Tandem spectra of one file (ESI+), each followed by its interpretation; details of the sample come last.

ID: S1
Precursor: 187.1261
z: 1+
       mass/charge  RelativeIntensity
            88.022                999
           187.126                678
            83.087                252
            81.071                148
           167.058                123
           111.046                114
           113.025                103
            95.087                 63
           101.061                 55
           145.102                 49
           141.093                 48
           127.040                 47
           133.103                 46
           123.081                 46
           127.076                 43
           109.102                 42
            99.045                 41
[M+H]+ of C9H18N2S, probably 3-cyclohexyl-1,1-dimethylthiourea, CN(C)C(=S)NC1CCCCC1. A better scan would help confirm this. Confidence 0.71. Retention time: 0.5 min.
Assigned peaks: 187.126 C9H19N2S+ (precursor) | 109.102 C8H13+ (loss of CH6N2S) | 88.022 C3H6NS+ (loss of C6H13N)
Structure candidates for C9H18N2S [M+H]+, most likely first: 3-cyclohexyl-1,1-dimethylthiourea, CN(C)C(=S)NC1CCCCC1 0.71 | not listed 0.29

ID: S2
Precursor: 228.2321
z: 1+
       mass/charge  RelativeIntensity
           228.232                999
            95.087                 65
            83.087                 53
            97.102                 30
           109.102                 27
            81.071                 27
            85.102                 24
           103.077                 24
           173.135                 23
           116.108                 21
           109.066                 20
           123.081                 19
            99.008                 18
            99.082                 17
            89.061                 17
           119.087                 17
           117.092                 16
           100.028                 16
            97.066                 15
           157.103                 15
Tentative composition C14H30NO+. Retention time: 0.4 min.

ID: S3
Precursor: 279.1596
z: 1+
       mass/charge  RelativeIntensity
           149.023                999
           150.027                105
Ion C16H23O4+, likely [M+H]+ of C16H22O4; structure open. Class: Benzene and substituted derivatives. Confidence 0.99. Retention time: 0.1 min.
Assigned peaks: 149.023 C8H5O3+
Structure candidates for C16H22O4 [M+H]+, most likely first: Dibutyl phthalate, CCCCOC(=O)c1ccccc1C(=O)OCCCC 0.30 | Diisobutyl phthalate, CC(C)COC(=O)c1ccccc1C(=O)OCC(C)C 0.11 | not listed 0.59

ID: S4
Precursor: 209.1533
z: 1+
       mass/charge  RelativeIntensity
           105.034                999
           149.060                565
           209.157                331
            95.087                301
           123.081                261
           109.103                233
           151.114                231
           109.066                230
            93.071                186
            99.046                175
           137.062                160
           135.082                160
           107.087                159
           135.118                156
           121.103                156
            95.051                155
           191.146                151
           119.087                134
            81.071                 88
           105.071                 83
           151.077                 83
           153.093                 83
Ion formula C13H21O2+; adduct and structure open. A better scan would help confirm this. Retention time: 0.3 min.

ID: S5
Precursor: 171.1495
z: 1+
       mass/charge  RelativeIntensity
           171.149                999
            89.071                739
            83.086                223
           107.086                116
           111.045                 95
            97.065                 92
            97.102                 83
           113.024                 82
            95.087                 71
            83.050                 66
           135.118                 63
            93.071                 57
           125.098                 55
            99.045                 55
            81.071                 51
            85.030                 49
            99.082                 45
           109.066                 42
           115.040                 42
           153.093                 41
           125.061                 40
Ion C9H19N2O+, likely [M+H]+ of C9H18N2O; structure open. Confidence 0.87. Retention time: 0.3 min.
Assigned peaks: 171.149 C9H19N2O+ (precursor) | 107.086 C8H11+ (loss of CH8N2O) | 97.102 C7H13+ (loss of C2H6N2O) | 97.065 C6H9O+ (loss of C3H10N2) | 89.071 C3H9N2O+ (loss of C6H10) | 83.086 C6H11+ (loss of C3H8N2O)
Structure candidates for C9H18N2O [M+H]+, most likely first: 3-Cyclohexyl-1,1-dimethylurea, CN(C)C(=O)NC1CCCCC1 0.24 | 1-Cyclohexyl-3-ethylurea, CCNC(=O)NC1CCCCC1 0.05 | not listed 0.71

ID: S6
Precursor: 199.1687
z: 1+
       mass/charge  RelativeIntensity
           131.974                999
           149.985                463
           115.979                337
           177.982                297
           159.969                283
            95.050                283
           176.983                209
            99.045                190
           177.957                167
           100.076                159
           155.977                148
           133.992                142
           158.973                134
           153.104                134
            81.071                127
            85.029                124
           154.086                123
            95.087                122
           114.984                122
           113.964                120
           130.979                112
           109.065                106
Tentative composition C12H23O2+. A better scan would help confirm this. Some main peaks are unassigned, so the spectrum may be mixed. Retention time: 0.5 min.

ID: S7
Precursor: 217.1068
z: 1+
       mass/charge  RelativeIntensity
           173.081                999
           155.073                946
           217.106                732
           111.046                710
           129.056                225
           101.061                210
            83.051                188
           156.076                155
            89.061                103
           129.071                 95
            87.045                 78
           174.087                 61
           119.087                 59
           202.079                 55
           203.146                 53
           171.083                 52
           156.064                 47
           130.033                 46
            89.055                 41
Tentative composition C9H14N4NaO+. This spectrum alone may not be enough to confirm it. Retention time: 0.1 min.

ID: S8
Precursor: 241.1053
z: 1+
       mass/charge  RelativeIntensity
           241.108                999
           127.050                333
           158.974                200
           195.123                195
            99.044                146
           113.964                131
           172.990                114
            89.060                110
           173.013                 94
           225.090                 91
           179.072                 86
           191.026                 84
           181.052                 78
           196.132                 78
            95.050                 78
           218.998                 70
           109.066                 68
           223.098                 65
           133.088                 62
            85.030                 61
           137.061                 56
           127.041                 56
Small ions: 99.044 C5H7O2+, 89.060 C4H9O2+. Retention time: 0.5 min.

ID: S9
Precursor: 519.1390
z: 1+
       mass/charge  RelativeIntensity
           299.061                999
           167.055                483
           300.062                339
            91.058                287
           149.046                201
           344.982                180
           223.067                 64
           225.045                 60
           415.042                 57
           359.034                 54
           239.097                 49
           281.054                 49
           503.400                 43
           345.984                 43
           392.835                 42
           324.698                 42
Likely siloxane background ion. Confidence 0.95. Retention time: 0.2 min.

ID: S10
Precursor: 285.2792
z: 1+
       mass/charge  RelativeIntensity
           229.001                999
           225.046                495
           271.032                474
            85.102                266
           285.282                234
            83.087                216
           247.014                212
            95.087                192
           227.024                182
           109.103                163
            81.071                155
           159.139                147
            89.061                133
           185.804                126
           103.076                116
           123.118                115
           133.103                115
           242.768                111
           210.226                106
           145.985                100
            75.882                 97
Tentative composition C18H37O2+. Some main peaks are unassigned, so the spectrum may be mixed. Retention time: 0.2 min.

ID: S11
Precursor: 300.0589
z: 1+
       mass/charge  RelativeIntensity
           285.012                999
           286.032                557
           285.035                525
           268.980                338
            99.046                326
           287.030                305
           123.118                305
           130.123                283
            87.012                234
Likely siloxane background ion. Confidence 0.95. Retention time: 0.3 min.

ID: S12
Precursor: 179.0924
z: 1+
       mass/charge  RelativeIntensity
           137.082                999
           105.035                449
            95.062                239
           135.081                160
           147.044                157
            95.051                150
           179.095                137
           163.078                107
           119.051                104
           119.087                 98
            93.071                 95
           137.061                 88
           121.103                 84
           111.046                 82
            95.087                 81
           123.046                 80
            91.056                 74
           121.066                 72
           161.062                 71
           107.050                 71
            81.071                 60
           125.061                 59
Ion formula C8H11N4O+; adduct and structure open. Another ion of the same compound would help confirm this. Retention time: 0.4 min.

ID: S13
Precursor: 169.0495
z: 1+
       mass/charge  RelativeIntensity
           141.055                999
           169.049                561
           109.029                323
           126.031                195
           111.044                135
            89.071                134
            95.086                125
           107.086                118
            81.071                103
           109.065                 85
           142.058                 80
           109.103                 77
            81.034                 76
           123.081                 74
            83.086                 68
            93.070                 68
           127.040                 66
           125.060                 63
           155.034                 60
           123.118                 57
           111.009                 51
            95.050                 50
Ion C8H9O4+, likely [M+H]+ of C8H8O4; structure open. Confidence 0.85. Retention time: 0.1 min.
Assigned peaks: 169.049 C8H9O4+ (precursor) | 155.034 C7H7O4+ (loss of CH2) | 141.055 C7H9O3+ (loss of CO) | 127.040 C6H7O3+ (loss of C2H2O) | 126.031 C6H6O3+• | 125.060 C7H9O2+ (loss of CO2) | 111.044 C6H7O2+ (loss of C2H2O2) | 109.029 C6H5O2+ (loss of C2H4O2) | 81.071 C6H9+ (loss of C2O4) | 81.034 C5H5O+ (loss of C3H4O3)

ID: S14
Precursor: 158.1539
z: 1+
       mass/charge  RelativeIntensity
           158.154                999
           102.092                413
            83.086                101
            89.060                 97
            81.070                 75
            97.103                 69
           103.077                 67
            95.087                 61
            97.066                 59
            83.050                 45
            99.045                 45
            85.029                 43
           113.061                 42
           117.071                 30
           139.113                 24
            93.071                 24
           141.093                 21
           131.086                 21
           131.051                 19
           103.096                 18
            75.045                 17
Ion C9H20NO+, likely [M+H]+ of C9H19NO; structure open. Confidence 0.85. Retention time: 0.3 min.
Assigned peaks: 158.154 C9H20NO+ (precursor) | 102.092 C5H12NO+ (loss of C4H8) | 83.086 C6H11+ (loss of C3H9NO) | 81.070 C6H9+ (loss of C3H11NO)

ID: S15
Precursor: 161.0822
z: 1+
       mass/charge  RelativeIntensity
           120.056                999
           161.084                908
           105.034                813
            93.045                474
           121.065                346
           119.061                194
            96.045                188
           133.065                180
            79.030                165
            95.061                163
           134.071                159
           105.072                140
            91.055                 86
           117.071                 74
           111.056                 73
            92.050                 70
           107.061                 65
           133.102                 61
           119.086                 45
Losses from the precursor: HCN to 134.071. Small ions: 134.071 C7H8N3+, 120.056 C6H6N3+, 119.061 C7H7N2+, 96.045 C5H6NO+, 95.061 C5H7N2+, 93.045 C5H5N2+, 79.030 C4H3N2+. Retention time: 0.1 min.

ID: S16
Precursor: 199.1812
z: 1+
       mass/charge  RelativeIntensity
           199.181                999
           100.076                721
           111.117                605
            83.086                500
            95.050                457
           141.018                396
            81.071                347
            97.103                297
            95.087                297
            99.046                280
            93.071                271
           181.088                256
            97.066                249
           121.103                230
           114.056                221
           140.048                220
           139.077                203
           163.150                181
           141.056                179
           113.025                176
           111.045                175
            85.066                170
Tentative composition C11H23N2O+. This spectrum alone may not be enough to confirm it. Retention time: 0.1 min.

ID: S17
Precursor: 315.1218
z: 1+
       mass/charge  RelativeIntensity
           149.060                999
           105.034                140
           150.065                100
Likely Diethylene glycol dibenzoate, O=C(OCCOCCOC(=O)c1ccccc1)c1ccccc1 or a close isomer (C18H18O5, [M+H]+). Confidence 0.89. Retention time: 0.2 min.
Assigned peaks: 149.060 C9H9O2+ | 105.034 C7H5O+
Structure candidates for C18H18O5 [M+H]+, most likely first: Diethylene glycol dibenzoate, O=C(OCCOCCOC(=O)c1ccccc1)c1ccccc1 0.42 | not listed 0.58

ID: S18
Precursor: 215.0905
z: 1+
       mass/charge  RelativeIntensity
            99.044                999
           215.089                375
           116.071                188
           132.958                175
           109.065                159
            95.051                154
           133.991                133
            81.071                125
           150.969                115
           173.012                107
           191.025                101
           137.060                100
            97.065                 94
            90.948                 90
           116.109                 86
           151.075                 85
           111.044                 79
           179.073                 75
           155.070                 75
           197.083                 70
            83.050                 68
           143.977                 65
Tentative composition C10H15O5+. This spectrum alone may not be enough to confirm it. Confidence 0.69. Retention time: 0.5 min.
Assigned peaks: 215.089 C10H15O5+ (precursor) | 155.070 C8H11O3+ (loss of C2H4O2) | 151.075 C9H11O2+ (loss of CH2O2 + H2O) | 137.060 C8H9O2+ (loss of C2H6O3) | 111.044 C6H7O2+ | 109.065 C7H9O+ | 99.044 C5H7O2+ | 97.065 C6H9O+ | 83.050 C5H7O+ | 81.071 C6H9+

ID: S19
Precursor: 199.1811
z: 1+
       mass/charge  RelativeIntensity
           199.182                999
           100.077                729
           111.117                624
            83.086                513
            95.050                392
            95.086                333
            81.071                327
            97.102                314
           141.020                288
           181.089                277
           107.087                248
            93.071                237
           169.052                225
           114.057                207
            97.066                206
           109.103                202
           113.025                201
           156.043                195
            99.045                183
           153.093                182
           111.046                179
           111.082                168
Tentative composition C11H23N2O+. Another ion of the same compound would help confirm this. Retention time: 0.5 min.

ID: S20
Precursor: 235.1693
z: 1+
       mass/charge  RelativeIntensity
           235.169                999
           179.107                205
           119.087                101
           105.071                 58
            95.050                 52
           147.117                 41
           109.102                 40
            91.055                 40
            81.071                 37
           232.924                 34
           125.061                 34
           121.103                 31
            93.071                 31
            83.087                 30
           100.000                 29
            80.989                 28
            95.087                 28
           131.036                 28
Ion formula C15H23O2+; adduct and structure open. A better scan would help confirm this. Retention time: 0.5 min.

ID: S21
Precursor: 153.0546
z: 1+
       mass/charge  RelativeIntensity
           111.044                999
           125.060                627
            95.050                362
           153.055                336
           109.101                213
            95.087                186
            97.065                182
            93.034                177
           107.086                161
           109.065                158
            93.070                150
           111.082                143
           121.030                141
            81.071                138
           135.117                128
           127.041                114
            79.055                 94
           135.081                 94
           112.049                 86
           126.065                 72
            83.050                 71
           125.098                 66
Ion C8H9O3+, likely [M+H]+ of C8H8O3; structure open. Confidence 0.75. Retention time: 0.5 min.
Assigned peaks: 153.055 C8H9O3+ (precursor) | 125.060 C7H9O2+ (loss of CO) | 111.044 C6H7O2+ (loss of C2H2O) | 109.065 C7H9O+ (loss of CO2) | 97.065 C6H9O+ (loss of C2O2) | 95.050 C6H7O+ (loss of C2H2O2) | 93.034 C6H5O+ (loss of C2H4O2) | 81.071 C6H9+ (loss of C2O3) | 79.055 C6H7+ (loss of C2H2O3)

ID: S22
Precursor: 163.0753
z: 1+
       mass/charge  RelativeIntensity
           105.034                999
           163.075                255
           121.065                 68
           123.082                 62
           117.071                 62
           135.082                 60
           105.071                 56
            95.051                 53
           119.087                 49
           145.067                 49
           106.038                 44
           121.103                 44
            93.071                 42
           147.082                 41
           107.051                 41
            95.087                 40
Ion C10H11O2+, likely [M+H]+ of C10H10O2; structure open. A better scan would help confirm this. Confidence 0.93. Retention time: 0.5 min.
Assigned peaks: 163.075 C10H11O2+ (precursor) | 121.065 C8H9O+ (loss of C2H2O) | 105.034 C7H5O+ (loss of C3H6O)
Structure candidates for C10H10O2 [M+H]+, most likely first: Benzoylacetone, CC(=O)CC(=O)c1ccccc1 0.29 | Allyl benzoate, C=CCOC(=O)c1ccccc1 0.22 | 3-(4-methylpent-3-en-1-ynyl)-2H-furan-5-one, CC(C)=CC#CC1=CC(=O)OC1 0.05 | not listed 0.44

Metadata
Source given for the study: environmental samples
Instrument: Q-Exactive
Preparation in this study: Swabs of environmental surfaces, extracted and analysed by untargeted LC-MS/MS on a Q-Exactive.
Material: environmental swab
Setting: human habitat
Data set: MS Human Habitat Group 2
